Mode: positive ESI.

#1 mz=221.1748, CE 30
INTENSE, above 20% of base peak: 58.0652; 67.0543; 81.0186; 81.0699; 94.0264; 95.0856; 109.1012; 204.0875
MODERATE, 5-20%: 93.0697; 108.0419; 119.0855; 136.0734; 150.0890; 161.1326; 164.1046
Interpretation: Low-mass fragments fit 58.0652 C3H8N+.

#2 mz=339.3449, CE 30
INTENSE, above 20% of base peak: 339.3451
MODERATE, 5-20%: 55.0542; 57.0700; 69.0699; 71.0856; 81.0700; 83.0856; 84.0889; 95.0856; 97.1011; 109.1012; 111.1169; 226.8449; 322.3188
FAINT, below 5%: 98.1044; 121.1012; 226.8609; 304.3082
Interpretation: A weak lead: FA 22:1 amide, C22H43NO, [M+H]+. What was isolated is the M+1 isotope of that ion. Confidence 0.91.

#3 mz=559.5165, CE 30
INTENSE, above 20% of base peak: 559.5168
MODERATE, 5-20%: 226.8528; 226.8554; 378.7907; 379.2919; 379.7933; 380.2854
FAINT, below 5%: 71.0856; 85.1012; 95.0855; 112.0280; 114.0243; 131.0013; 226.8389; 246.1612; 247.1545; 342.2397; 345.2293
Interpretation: Low-mass fragments fit 95.0855 C7H11+, 85.1012 C6H13+, 71.0856 C5H11+.

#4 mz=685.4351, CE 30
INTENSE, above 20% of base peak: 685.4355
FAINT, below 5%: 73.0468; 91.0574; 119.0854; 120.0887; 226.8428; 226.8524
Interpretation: The ion is C42H63NaO4P+. This ion alone may not settle the call.

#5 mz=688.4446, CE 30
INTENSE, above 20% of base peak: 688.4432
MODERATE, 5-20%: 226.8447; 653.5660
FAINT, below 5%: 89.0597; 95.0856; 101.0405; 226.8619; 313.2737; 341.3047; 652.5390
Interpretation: Low-mass fragments fit 95.0856 C7H11+, 89.0597 C4H9O2+. Possible markers: 89.0597 (polyethylene glycol unit).

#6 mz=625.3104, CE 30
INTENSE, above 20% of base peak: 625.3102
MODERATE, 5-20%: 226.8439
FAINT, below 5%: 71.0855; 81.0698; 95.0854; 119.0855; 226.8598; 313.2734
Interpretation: Low-mass fragments fit 119.0855 C9H11+, 95.0854 C7H11+, 81.0698 C6H9+, 71.0855 C5H11+.

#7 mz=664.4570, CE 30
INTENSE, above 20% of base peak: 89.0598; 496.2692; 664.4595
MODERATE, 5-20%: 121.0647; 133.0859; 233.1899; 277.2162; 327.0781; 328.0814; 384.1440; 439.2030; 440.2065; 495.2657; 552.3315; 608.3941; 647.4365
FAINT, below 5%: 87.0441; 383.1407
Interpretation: The ion is C42H64O4P+. What was isolated is the M+1 isotope of that ion.

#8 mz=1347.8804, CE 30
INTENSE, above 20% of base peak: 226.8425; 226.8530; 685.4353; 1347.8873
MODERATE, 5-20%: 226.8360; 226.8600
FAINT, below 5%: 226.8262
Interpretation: The ion is C84H126NaO8P2+. This ion alone may not settle the call. Much of the strong signal is not assigned to this ion.

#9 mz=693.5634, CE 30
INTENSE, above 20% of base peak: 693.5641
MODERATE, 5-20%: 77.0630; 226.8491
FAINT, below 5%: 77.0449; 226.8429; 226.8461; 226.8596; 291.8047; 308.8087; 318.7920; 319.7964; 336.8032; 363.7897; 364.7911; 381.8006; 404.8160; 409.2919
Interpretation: The ion is C40H78NaO7+. This ion alone may not settle the call.

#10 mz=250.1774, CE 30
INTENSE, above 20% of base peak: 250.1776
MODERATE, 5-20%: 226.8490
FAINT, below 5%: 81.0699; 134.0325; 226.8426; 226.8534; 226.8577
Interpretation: The ion is C13H25NNaO2+. This ion alone may not settle the call.

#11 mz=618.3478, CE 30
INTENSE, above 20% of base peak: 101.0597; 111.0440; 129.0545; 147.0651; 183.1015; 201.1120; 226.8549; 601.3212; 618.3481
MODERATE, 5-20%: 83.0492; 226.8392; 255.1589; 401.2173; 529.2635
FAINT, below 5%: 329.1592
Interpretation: Likely (AA-BD)3 cyclic, O=C1CCCCC(=O)OCCCCOC(=O)CCCCC(=O)OCCCCOC(=O)CCCCC(=O)OCCCCO1 (C30H48O12, [M+NH4]+). Class: Carboxylic acids and derivatives. Confidence 0.79.
Peaks:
83.0492: C5H7O+
101.0597: C5H9O2+
111.0440: C6H7O2+
129.0545: C6H9O3+
147.0651: C6H11O4+
183.1015: C10H15O3+
201.1120: C10H17O4+
255.1589: C14H23O4+
329.1592: C16H25O7+
401.2173: C20H33O8+
529.2635: C26H41O11+ (loss of C4H11NO)
601.3212: C30H49O12+ (loss of NH3)
618.3481: precursor
Candidates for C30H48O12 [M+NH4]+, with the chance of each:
(AA-BD)3 cyclic, O=C1CCCCC(=O)OCCCCOC(=O)CCCCC(=O)OCCCCOC(=O)CCCCC(=O)OCCCCO1 (79%)
something else (21%)

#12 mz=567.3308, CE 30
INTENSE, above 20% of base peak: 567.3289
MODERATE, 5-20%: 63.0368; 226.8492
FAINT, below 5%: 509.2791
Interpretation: Tentative composition C29H52KO8+. This ion alone may not settle the call.

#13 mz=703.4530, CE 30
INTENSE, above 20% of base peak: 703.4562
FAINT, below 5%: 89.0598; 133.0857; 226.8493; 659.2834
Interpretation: Tentative composition C42H64NaO7+. This ion alone may not settle the call.

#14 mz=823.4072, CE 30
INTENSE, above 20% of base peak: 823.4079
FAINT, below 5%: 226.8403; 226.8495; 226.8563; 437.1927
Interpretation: Tentative composition C40H64NaO16+. This ion alone may not settle the call.

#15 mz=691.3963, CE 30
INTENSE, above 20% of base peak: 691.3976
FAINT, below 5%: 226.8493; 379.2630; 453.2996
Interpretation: Tentative composition C40H60KO7+. This ion alone may not settle the call.

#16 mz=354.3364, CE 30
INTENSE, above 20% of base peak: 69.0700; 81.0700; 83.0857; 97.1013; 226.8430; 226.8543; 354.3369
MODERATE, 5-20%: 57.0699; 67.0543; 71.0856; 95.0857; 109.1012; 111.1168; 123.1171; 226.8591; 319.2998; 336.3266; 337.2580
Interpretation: Tentative composition C22H44NO2+. Confidence 0.78.
Peaks:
57.0699: C4H9+
67.0543: C5H7+
69.0700: C5H9+
71.0856: C5H11+
81.0700: C6H9+
83.0857: C6H11+
95.0857: C7H11+
97.1013: C7H13+
109.1012: C8H13+
111.1168: C8H15+
123.1171: C9H15+
319.2998: C22H39O+ (loss of H2O + NH3)
336.3266: C22H42NO+ (loss of H2O)
354.3369: precursor

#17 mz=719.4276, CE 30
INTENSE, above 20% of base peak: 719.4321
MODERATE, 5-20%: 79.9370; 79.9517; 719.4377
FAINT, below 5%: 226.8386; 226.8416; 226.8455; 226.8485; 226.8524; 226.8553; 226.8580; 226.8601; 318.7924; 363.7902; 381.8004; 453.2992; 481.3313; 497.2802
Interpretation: Tentative composition C42H64KO7+. This ion alone may not settle the call.

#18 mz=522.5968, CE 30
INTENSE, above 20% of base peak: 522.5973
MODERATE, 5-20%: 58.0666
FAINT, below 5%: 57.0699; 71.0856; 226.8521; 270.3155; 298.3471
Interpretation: The ion is C36H76N+. Confidence 1.00.
Peaks:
57.0699: C4H9+
71.0856: C5H11+
270.3155: C18H40N+
298.3471: C20H44N+
522.5973: precursor

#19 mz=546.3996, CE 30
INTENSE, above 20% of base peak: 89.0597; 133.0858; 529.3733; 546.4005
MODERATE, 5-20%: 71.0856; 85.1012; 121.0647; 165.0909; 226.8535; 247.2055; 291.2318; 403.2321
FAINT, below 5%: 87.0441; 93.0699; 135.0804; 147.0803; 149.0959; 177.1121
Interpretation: Tentatively CCCCCCCCCc1ccc(OCCOCCOCCOCCOCCOCCOCCO)cc1 (C29H52O8, [M+NH4]+). Class: Phenol ethers. Confidence 0.55.
Peaks:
71.0856: C5H11+
85.1012: C6H13+
87.0441: C4H7O2+
93.0699: C7H9+
121.0647: C8H9O+
135.0804: C9H11O+
147.0803: C10H11O+
149.0959: C10H13O+
165.0909: C10H13O2+
247.2055: C17H27O+
291.2318: C19H31O2+
403.2321: C20H35O8+
529.3733: C29H53O8+ (loss of NH3)
546.4005: precursor
Candidates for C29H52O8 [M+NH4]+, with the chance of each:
CCCCCCCCCc1ccc(OCCOCCOCCOCCOCCOCCOCCO)cc1 (55%)
CCCCCCC(C)(C)c1ccc(OCCOCCOCCOCCOCCOCCOCCO)cc1 (9%)
CCC(C)CCC(CC)c1ccc(OCCOCCOCCOCCOCCOCCOCCO)cc1 (4%)
something else (32%)

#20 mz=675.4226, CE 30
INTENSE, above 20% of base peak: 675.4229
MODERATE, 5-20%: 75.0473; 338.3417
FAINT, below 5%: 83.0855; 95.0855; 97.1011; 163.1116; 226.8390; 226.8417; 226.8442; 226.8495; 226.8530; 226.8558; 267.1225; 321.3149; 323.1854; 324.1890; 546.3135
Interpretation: Tentative composition C40H60NaO7+. This ion alone may not settle the call.

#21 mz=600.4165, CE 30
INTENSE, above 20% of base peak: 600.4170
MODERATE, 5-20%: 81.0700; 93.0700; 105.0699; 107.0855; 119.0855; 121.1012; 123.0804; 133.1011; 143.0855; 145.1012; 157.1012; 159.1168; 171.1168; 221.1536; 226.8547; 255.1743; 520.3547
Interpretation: Candidate ion formulas, none certain: C36H59NO4P+ (95% of fragment height). Low-mass fragments fit 171.1168 C13H15+, 159.1168 C12H15+, 157.1012 C12H13+, 145.1012 C11H13+, 143.0855 C11H11+, 133.1011 C10H13+, 123.0804 C8H11O+, 121.1012 C9H13+, 119.0855 C9H11+, 107.0855 C8H11+, 105.0699 C8H9+, 93.0700 C7H9+, 81.0700 C6H9+.

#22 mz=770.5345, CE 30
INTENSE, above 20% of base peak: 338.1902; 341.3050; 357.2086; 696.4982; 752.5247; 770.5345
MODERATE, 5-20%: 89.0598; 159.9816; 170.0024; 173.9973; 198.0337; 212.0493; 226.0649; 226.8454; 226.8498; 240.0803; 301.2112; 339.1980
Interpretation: Neutral losses: H2O to 752.5247. Low-mass fragments fit 89.0598 C4H9O2+. Possible markers: 89.0598 (polyethylene glycol unit).

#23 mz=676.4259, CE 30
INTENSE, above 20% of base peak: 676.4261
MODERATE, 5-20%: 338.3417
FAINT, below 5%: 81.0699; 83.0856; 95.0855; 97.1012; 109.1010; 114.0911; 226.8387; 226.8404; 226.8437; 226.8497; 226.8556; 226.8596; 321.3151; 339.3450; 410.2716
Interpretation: Low-mass fragments fit 114.0911 C6H12NO+, 109.1010 C8H13+, 97.1012 C7H13+, 95.0855 C7H11+, 83.0856 C6H11+, 81.0699 C6H9+.

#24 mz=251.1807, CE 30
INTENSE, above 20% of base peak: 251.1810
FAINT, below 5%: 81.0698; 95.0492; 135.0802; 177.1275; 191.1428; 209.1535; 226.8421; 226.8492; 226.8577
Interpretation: Low-mass fragments fit 81.0698 C6H9+.

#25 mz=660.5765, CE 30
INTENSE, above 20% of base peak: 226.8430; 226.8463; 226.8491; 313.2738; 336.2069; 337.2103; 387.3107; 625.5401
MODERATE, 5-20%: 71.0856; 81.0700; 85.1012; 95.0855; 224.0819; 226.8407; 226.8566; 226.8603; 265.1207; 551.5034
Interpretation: Tentative composition C38H78NO7+. Confidence 0.59.
Peaks:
71.0856: C5H11+
81.0700: C6H9+
85.1012: C6H13+
95.0855: C7H11+
313.2738: C19H37O3+
387.3107: C22H43O5+
551.5034: C35H67O4+
625.5401: C38H73O6+ (loss of H2O + NH3)
